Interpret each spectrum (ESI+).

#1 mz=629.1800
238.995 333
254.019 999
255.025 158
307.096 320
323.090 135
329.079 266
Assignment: Formula candidates: C36H30NaO9+ (score 0.14, explains 91%). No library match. tR 10.2 min.

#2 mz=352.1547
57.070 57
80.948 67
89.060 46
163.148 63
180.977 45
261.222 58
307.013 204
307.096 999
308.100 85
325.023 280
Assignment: Tentative composition C21H22NO4+. tR 10.3 min.
Peak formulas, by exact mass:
  307.096 C19H15O4+ loss of C2H7N
  57.070 C4H9+

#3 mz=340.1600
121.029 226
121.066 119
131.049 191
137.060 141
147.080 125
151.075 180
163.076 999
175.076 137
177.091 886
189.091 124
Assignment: Formula candidates: C13H26NO9+ (score 0.80, explains 70%). If C13H26NO9+: assigned ions: 189.091 C12H13O2+, 177.091 C11H13O2+, 175.076 C11H11O2+, 163.076 C10H11O2+, 151.075 C9H11O2+, 147.080 C10H11O+, 137.060 C8H9O2+, 131.049 C9H7O+, 121.066 C8H9O+, 121.029 C7H5O2+. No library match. tR 10.4 min.

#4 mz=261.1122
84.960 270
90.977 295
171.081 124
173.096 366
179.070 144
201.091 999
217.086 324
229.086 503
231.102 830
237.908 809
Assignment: Losses from the precursor: CH2O to 231.102, CH4O to 229.086, C2H4O2 to 201.091. No formula scored well. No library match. tR 10.4 min.

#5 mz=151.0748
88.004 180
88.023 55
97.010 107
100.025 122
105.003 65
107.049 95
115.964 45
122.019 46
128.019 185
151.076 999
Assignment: Tentative composition C9H11O2+. tR 10.5 min.

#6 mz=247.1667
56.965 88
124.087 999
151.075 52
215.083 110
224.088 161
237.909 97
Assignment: Tentative composition C12H19N6+. The call may need more than this one scan. tR 10.6 min.
Peak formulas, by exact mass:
  124.087 C6H10N3+

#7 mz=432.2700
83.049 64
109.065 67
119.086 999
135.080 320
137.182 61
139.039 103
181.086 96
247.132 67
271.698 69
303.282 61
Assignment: Small ions: 139.039 C7H7O3+, 135.080 C9H11O+, 119.086 C9H11+, 109.065 C7H9O+, 83.049 C5H7O+. Formula candidates: C20H38N3O7+ (score 0.25, explains 68%). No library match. tR 10.6 min.

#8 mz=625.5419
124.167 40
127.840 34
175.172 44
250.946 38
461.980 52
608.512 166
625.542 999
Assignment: Reads as inorganic or metal-containing ion. tR 10.7 min.

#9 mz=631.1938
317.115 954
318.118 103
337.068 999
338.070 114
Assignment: Formula candidates: C31H36O12P+ (score 0.25, explains 89%). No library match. tR 11.0 min.

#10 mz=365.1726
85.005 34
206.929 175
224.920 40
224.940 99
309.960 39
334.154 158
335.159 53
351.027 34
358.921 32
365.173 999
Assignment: Tentative composition C21H26NaO4+. tR 11.1 min.

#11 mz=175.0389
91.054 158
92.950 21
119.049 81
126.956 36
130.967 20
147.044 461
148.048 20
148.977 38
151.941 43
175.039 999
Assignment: The ion is C10H7O3+. This scan alone may not settle the call. tR 11.2 min.
Peak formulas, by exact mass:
  175.039 C10H7O3+ (precursor)
  147.044 C9H7O2+ loss of CO
  119.049 C8H7O+ loss of C2O2
  91.054 C7H7+ loss of C3O3

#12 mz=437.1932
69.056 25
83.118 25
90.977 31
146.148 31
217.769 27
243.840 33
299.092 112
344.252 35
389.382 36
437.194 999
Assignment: Ion C24H30NaO6+, likely [M+Na]+ of C24H30O6; structure open. tR 11.2 min.

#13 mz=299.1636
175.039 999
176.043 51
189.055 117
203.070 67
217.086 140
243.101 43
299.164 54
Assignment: [M+H]+ of C19H22O3; a weak lead is 8-geranylumbelliferone, CC(C)=CCCC(C)=CCc1c(O)ccc2ccc(=O)oc12 or something close to it. Class: Prenol lipids. tR 11.3 min.
Possible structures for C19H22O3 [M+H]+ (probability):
  ostruthin, CC(C)=CCCC(C)=CCc1cc2ccc(=O)oc2cc1O 27%
  8-geranylumbelliferone, CC(C)=CCCC(C)=CCc1c(O)ccc2ccc(=O)oc12 20%
  none of these 53%
Peak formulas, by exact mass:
  299.164 C19H23O3+ (precursor)
  243.101 C15H15O3+ loss of C4H8
  217.086 C13H13O3+ loss of C6H10
  203.070 C12H11O3+ loss of C7H12
  189.055 C11H9O3+
  175.039 C10H7O3+

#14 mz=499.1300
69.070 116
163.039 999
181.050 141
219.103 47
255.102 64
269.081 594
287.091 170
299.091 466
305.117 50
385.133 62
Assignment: Small ions: 69.070 C5H9+. Formula candidates: C21H28N2O8PS+ (score 0.22, explains 83%). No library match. tR 11.4 min.

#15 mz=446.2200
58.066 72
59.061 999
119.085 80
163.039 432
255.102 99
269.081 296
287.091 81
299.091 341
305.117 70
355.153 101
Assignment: Small ions: 119.085 C9H11+, 59.061 C2H7N2+, 58.066 C3H8N+. No formula scored well. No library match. tR 11.5 min.

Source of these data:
Mass spectrometer: Q-Exactive plus
Preparation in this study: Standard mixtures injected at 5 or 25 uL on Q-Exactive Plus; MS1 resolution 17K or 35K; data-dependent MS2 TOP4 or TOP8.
Dose: concentration level 2
Method: MS1 resolution 35K, TOP4
Material: NIH standard mixture
Run type: standard
Study: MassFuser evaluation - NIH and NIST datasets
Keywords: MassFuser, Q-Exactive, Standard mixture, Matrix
